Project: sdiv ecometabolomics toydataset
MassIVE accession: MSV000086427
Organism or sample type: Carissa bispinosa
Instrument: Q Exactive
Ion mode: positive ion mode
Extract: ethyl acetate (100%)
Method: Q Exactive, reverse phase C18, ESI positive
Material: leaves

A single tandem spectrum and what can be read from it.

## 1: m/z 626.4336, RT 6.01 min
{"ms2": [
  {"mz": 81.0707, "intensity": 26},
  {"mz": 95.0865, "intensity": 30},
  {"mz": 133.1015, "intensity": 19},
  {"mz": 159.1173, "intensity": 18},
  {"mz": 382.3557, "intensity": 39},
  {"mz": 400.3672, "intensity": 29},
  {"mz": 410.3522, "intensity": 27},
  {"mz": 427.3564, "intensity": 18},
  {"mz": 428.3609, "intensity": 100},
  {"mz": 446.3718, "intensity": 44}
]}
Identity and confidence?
Ion formula C35H61O9+; adduct and structure open. What was isolated is the M+1 isotope of that ion.
